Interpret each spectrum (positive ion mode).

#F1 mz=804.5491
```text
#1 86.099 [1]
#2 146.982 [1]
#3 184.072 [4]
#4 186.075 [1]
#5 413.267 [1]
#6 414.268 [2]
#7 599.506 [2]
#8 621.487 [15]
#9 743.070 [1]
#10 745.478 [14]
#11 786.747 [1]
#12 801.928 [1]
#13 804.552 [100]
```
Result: Likely formula C44H80NO8P ([M+Na]+, ion C44H80NNaO8P+). Likely class: Glycerophospholipids. (p = 0.72). It comes off at 8.8 min.

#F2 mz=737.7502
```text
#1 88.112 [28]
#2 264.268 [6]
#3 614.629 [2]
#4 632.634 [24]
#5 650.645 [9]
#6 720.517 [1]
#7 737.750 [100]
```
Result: Formula candidates: C47H97N2O3+, score 0.25. Small ions: 88.112 C5H14N+. It comes off at 8.9 min.

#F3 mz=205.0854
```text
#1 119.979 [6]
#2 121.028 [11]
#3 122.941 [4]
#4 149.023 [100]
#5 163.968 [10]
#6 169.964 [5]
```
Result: [M+H-H2O]+ of C12H14O4; probably Monobutyl phthalate, CCCCOC(=O)c1ccccc1C(=O)O or a near isomer. Likely class: Benzene and substituted derivatives. (p = 0.83). It comes off at 9.6 min.
Chance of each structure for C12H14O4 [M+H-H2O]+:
Monobutyl phthalate, CCCCOC(=O)c1ccccc1C(=O)O, p=0.40
other, p=0.60

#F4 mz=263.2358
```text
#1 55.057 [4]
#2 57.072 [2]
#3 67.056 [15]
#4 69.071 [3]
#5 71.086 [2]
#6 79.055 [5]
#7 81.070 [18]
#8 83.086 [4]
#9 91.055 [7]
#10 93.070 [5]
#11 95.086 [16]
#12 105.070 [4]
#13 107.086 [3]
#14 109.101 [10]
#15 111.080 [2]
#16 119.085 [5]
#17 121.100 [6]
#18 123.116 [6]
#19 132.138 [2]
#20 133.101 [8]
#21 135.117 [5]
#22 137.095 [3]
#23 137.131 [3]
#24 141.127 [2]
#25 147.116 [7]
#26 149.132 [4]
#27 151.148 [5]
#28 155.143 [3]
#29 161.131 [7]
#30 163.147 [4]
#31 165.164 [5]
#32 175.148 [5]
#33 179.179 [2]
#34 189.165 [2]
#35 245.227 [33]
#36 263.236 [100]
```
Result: Composition C18H31O+; not identified further. Likely class: Fatty Acyls. (p = 1.00). It comes off at 10.2 min.

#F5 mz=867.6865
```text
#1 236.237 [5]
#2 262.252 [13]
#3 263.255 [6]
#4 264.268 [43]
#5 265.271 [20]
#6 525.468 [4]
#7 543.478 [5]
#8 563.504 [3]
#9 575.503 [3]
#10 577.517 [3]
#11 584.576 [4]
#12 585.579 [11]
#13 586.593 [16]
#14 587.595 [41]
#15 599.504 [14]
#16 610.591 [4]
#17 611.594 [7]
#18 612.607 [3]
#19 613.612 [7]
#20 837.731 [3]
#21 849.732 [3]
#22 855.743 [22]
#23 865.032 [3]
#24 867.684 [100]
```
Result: Composition C53H96KO6+; not identified further. Another ion of the same compound would help confirm this. It comes off at 10.2 min.

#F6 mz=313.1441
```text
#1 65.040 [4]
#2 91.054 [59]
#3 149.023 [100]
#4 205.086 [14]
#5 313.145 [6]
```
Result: Fragments: 205.086 C12H13O3+, 149.023 C8H5O3+, 91.054 C7H7+. [M+H]+ of C19H20O4; probably Benzyl butyl phthalate, CCCCOC(=O)c1ccccc1C(=O)OCc1ccccc1 or a near isomer. Likely class: Benzene and substituted derivatives. (p = 0.81). It comes off at 9.1 min.
Chance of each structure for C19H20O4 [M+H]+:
Benzyl butyl phthalate, CCCCOC(=O)c1ccccc1C(=O)OCc1ccccc1, p=0.45
other, p=0.55

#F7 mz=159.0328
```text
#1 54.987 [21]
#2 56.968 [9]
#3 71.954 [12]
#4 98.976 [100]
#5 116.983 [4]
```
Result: Likely inorganic or metal-containing ion. (p = 0.80). It comes off at 9.6 min.

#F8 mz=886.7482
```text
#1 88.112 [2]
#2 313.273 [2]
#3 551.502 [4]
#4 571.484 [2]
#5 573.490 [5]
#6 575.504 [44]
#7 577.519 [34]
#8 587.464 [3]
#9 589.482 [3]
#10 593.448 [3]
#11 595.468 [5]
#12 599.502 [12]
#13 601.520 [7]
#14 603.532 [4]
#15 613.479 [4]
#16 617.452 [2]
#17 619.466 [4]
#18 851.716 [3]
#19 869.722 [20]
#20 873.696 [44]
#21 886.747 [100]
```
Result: Composition C55H100NO7+; not identified further. Likely class: Glycerolipids. (p = 0.98). It comes off at 9.8 min.

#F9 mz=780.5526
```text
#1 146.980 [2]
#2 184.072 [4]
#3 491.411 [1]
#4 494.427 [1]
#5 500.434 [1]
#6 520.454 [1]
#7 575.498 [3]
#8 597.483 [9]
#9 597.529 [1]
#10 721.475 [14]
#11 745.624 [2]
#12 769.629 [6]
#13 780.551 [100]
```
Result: Probably PC 34:2, C42H80NO8P, as [M+Na]+. Another ion of the same compound would help confirm this. (p = 0.74). It comes off at 9.6 min.

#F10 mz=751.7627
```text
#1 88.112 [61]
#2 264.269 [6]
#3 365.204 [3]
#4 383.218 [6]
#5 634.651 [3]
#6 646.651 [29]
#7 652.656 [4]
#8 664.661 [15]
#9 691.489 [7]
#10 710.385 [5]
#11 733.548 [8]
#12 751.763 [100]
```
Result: Formula candidates: C48H99N2O3+, score 0.14. Small ions: 88.112 C5H14N+. It comes off at 9.1 min.

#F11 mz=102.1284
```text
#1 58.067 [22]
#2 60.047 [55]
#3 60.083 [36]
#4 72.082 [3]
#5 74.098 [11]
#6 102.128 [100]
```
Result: Tentative composition C6H16N+. It comes off at 9.1 min.

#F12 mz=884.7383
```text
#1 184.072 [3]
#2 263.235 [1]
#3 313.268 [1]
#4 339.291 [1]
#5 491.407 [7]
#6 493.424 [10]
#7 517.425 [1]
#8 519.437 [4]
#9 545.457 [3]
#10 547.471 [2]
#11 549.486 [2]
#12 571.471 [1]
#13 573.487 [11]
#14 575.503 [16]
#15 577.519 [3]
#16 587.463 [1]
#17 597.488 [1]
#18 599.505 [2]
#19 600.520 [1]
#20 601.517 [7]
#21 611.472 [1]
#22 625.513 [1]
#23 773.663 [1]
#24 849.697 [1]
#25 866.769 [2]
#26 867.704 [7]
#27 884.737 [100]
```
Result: Tentative composition C55H98NO7+. It comes off at 9.6 min.

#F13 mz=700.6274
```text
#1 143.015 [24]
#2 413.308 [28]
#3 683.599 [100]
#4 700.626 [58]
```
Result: Peaks explained: 683.599 C42H83O4S+, 143.015 C6H7O2S+. Tentatively octadecyl 3-(3-octadecoxy-3-oxopropyl)sulfanylpropanoate, CCCCCCCCCCCCCCCCCCOC(=O)CCSCCC(=O)OCCCCCCCCCCCCCCCCCC or a related isomer (C42H82O4S, [M+NH4]+). (p = 0.52). It comes off at 10.0 min.
Chance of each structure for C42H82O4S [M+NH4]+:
octadecyl 3-(3-octadecoxy-3-oxopropyl)sulfanylpropanoate, CCCCCCCCCCCCCCCCCCOC(=O)CCSCCC(=O)OCCCCCCCCCCCCCCCCCC, p=0.52
CC(C)CCCCCCCCCCCCCCCOC(=O)CCSCCC(=O)OCCCCCCCCCCCCCCCC(C)C, p=0.11
other, p=0.37

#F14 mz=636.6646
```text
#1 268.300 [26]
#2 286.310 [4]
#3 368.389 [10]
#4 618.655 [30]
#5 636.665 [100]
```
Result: Tentatively N-[(2S,3R)-3-hydroxyoctadecan-2-yl]tetracosanamide, CCCCCCCCCCCCCCCCCCCCCCCC(=O)NC(C)C(O)CCCCCCCCCCCCCCC or a related isomer (C42H85NO2, [M+H]+). (p = 0.53). It comes off at 9.3 min.
Chance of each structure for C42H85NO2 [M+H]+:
N-[(2S,3R)-3-hydroxyoctadecan-2-yl]tetracosanamide, CCCCCCCCCCCCCCCCCCCCCCCC(=O)NC(C)C(O)CCCCCCCCCCCCCCC, p=0.53
N-(1-hydroxyoctadecan-2-yl)tetracosanamide, CCCCCCCCCCCCCCCCCCCCCCCC(=O)NC(CO)CCCCCCCCCCCCCCCC, p=0.05
other, p=0.42

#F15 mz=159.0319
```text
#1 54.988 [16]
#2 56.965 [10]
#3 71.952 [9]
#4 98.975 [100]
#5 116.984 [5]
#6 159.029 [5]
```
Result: Likely inorganic or metal-containing ion. (p = 0.80). It comes off at 9.2 min.

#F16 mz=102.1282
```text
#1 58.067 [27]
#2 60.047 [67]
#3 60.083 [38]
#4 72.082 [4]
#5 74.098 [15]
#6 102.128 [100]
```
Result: Tentative composition C6H16N+. Some main peaks are unassigned, so the spectrum may be mixed. It comes off at 9.6 min.

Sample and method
Organism: Homo sapiens
Preparation in this study: Serum lipid extraction.
Sample metadata: material: serum; method: LC-QTOF positive mode; clinical group: benign multiple sclerosis
Title: Metabolomics Workbench ST000688 - GNPS - Biomarkers for different types of Multiple Scelerosis (MS) (BMS vs SPMS lipidomics)
Accession: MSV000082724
